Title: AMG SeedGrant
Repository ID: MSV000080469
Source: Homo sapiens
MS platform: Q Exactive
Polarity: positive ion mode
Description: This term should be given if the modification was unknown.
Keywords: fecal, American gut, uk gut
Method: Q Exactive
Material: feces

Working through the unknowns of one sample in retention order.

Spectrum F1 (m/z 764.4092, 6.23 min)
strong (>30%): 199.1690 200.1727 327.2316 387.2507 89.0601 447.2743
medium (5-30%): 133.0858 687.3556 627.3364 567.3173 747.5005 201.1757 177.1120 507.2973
Small ions: 89.0601 C4H9O2+. No formula scored well. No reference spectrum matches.

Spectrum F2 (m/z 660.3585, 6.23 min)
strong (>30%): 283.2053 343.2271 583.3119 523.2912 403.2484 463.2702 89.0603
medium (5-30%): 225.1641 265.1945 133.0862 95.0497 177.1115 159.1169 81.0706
Small ions: 159.1169 C12H15+, 95.0497 C6H7O+, 89.0603 C4H9O2+, 81.0706 C6H9+. No formula scored well. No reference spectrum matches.

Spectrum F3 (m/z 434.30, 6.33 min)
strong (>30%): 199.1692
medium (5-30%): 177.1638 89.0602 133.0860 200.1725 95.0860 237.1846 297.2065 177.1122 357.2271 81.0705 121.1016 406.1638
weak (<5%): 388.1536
Small ions: 121.1016 C9H13+, 95.0860 C7H11+, 89.0602 C4H9O2+, 81.0705 C6H9+. No formula scored well. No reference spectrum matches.

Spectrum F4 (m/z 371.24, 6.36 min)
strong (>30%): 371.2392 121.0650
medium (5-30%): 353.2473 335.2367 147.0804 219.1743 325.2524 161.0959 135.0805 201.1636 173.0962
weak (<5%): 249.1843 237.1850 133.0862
Small ions: 135.0805 C9H11O+, 121.0650 C8H9O+. No formula scored well. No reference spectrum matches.

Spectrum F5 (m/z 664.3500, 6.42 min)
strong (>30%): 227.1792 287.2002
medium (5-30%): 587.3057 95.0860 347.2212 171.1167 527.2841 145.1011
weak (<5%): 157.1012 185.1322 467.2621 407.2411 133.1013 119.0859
Small ions: 171.1167 C13H15+, 145.1011 C11H13+, 95.0860 C7H11+. No formula scored well. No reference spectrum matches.

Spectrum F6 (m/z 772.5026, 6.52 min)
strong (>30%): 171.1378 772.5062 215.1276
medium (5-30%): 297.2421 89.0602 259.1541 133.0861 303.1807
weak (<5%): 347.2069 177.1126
Small ions: 89.0602 C4H9O2+. No formula scored well. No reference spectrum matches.

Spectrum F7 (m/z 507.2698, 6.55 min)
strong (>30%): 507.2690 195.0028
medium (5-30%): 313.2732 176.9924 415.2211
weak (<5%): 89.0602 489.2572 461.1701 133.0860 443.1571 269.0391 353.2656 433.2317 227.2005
Small ions: 89.0602 C4H9O2+. No formula scored well. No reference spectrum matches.

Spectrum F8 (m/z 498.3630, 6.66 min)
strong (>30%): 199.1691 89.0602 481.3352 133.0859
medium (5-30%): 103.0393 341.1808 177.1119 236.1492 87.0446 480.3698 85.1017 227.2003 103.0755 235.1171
Small ions: 103.0755 C5H11O2+, 103.0393 C4H7O3+, 89.0602 C4H9O2+, 87.0446 C4H7O2+, 85.1017 C6H13+. No formula scored well. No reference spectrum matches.
